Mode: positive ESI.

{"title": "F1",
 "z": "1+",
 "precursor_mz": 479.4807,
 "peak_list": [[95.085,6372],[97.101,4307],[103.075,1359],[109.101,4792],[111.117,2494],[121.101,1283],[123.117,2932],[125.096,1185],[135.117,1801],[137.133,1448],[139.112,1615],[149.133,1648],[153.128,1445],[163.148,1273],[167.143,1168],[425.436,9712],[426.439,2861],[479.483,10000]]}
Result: Tentative composition C32H63O2+. (p = 0.58). Eluted at 24.1 min.
Peaks:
95.085 C7H11+
97.101 C7H13+
103.075 C5H11O2+
109.101 C8H13+
111.117 C8H15+
121.101 C9H13+
123.117 C9H15+
125.096 C8H13O+
135.117 C10H15+
137.133 C10H17+
139.112 C9H15O+
149.133 C11H17+
153.128 C10H17O+
163.148 C12H19+
167.143 C11H19O+
425.436 C28H57O2+ (C4H6 lost)
479.483 C32H63O2+ (precursor)

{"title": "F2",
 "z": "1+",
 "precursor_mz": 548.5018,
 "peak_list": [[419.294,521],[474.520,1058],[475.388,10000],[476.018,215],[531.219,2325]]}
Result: Ion formula C35H66NO3+; adduct and structure open. A better scan would help confirm this. Much of the strong signal is not assigned to this ion. Eluted at 23.2 min.

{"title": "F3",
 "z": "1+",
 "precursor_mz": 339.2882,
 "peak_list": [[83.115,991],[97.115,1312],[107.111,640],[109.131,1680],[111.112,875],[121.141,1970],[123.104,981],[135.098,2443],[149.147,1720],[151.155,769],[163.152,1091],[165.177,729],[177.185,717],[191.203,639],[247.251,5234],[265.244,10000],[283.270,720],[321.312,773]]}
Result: Tentative composition C21H39O3+. A better scan would help confirm this. Much of the strong signal is not assigned to this ion. Eluted at 23.2 min.

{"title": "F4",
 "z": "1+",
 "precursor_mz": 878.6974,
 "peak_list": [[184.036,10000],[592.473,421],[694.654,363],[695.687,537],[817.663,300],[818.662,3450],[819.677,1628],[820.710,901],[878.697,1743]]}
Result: A weak lead: PC O-44:5, C52H96NO7P, [M+H]+. A better scan would help confirm this. (p = 0.70). Eluted at 23.8 min.
Peaks:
184.036 C4H11NO5P+
878.697 C52H97NO7P+ (precursor)

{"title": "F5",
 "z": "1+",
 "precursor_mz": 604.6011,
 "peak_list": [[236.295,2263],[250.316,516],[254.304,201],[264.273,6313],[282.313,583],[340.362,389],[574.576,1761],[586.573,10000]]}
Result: Tentative composition C40H78NO2+. A better scan would help confirm this. Much of the strong signal is not assigned to this ion. Eluted at 24.3 min.

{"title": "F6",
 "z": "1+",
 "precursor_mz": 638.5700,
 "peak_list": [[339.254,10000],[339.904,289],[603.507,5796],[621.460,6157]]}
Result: Tentative composition C39H76NO5+. Much of the strong signal is not assigned to this ion. Eluted at 23.2 min.

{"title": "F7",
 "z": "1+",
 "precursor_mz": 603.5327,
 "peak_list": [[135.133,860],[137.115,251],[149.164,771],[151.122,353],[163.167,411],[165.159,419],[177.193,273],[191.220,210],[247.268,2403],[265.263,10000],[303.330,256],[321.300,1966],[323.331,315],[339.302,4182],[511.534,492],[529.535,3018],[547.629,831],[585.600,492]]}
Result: Ion formula C39H71O4+; adduct and structure open. A better scan would help confirm this. Much of the strong signal is not assigned to this ion. Eluted at 23.2 min.

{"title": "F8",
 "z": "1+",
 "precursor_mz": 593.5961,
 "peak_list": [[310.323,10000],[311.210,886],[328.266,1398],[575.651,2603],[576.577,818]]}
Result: Tentative composition C38H77N2O2+. (p = 0.84). Eluted at 23.7 min.
Chance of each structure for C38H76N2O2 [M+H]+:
CCCCCCCCCCCCCCCCCC(=O)NCCNC(=O)CCCCCCCCCCCCCCCCC (0.22)
none of these (0.78)

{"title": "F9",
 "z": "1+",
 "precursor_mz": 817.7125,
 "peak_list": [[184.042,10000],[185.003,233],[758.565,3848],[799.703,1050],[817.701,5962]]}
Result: Tentative composition C47H98N2O6P+. A better scan would help confirm this. Eluted at 24.4 min.

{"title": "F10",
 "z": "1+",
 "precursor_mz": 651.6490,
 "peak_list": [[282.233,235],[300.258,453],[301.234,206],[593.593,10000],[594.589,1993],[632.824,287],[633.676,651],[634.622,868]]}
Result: Likely inorganic or metal-containing ion. A better scan would help confirm this. (p = 0.78). Eluted at 23.8 min.

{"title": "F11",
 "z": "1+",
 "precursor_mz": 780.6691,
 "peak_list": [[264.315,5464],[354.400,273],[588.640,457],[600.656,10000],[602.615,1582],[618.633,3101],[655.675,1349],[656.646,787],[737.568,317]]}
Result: Ion C47H90NO7+, likely [M+H-H2O]+ of C47H91NO8; structure open. A better scan would help confirm this. (p = 0.92). Eluted at 23.9 min.
Peaks:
655.675 C46H87O+ (CH3NO6 lost)

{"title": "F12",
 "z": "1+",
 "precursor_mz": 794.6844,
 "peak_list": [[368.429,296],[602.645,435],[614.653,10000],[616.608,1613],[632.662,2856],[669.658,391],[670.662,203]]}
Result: Ion formula C48H92NO7+; adduct and structure open. A better scan would help confirm this. Eluted at 24.3 min.

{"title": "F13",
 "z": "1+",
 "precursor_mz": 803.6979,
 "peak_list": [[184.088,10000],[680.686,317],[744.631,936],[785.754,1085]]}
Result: A weak lead: SM 41:0;O2, C46H95N2O6P, [M+H]+. (p = 0.53). Eluted at 23.9 min.

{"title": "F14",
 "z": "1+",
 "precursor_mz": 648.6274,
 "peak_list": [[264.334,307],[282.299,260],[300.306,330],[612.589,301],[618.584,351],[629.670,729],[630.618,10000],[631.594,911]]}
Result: Likely the lipid Cer 42:2;O2 (C42H81NO3, [M+H]+). (p = 0.75). Eluted at 24.3 min.
Peaks:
630.618 C42H80NO2+ (H2O lost)

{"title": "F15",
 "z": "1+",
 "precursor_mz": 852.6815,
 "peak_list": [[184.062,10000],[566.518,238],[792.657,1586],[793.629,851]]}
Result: Tentative composition C50H95NO7P+. A better scan would help confirm this. Eluted at 23.8 min.

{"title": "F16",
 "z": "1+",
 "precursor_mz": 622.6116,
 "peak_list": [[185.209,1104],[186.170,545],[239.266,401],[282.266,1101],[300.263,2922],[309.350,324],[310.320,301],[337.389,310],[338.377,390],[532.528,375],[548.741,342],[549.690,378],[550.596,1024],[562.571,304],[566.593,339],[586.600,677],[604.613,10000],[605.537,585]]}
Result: Tentative composition C40H80NO3+. Much of the strong signal is not assigned to this ion. Eluted at 24.4 min.

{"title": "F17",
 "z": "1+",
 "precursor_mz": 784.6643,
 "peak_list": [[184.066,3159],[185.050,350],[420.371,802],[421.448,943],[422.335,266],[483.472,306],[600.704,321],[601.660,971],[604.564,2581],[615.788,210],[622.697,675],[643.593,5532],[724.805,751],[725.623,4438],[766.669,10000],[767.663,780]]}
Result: Tentative composition C46H90NO8+. Eluted at 23.5 min.

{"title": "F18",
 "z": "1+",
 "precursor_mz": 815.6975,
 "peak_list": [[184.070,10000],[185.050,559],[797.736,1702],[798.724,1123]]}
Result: Ion formula C47H96N2O6P+; adduct and structure open. Eluted at 24.0 min.

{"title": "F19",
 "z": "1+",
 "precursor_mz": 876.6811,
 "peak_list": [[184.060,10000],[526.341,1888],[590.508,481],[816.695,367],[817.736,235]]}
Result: Likely the lipid PC O-44:6 (C52H94NO7P, [M+H]+). A better scan would help confirm this. (p = 0.77). Eluted at 23.6 min.
Peaks:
184.060 C8H10NO4+
526.341 C29H51O6P+•

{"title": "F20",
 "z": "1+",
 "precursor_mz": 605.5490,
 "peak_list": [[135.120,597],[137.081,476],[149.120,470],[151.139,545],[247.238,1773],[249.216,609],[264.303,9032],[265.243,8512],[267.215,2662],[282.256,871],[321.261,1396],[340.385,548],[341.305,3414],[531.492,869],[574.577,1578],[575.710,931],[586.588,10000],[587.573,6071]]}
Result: Tentative composition C39H73O4+. Much of the strong signal is not assigned to this ion. Eluted at 24.2 min.

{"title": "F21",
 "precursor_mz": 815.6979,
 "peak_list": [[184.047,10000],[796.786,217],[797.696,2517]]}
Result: Tentative composition C47H96N2O6P+. Eluted at 24.4 min.

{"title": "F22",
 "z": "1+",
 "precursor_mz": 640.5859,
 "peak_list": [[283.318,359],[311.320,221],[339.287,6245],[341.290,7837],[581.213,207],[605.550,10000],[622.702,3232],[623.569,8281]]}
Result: Tentative composition C39H78NO5+. Eluted at 24.1 min.

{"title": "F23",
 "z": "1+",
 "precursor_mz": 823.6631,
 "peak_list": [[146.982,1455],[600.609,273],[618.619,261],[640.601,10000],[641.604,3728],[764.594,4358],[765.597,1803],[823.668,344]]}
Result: Ion C46H93N2NaO6P+, likely [M+Na]+ of C46H93N2O6P; structure open. (p = 0.90). Eluted at 23.6 min.
Peaks:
146.982 C2H5NaO4P+
764.594 C43H84NNaO6P+ (C3H9N lost)
823.668 C46H93N2NaO6P+ (precursor)

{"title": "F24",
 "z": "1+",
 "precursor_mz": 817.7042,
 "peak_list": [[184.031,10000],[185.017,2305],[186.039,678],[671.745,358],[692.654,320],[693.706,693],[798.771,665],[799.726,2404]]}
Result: Likely the lipid SM 42:1;O2 (C47H95N2O6P, [M+H]+). The selected precursor is its M+2 isotope peak. (p = 0.87). Eluted at 23.9 min.

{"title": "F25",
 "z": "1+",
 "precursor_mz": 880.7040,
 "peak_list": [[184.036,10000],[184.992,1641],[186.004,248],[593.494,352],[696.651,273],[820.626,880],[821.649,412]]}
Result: Tentative composition C52H97NO7P+. The selected precursor is its M+2 isotope peak. Eluted at 23.7 min.

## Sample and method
Species: Homo sapiens
Preparation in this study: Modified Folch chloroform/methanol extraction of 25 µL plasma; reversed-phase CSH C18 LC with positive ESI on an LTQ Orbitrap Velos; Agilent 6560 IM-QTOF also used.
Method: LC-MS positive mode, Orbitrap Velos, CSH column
Extract: modified Folch chloroform/methanol
Material: plasma
Dataset: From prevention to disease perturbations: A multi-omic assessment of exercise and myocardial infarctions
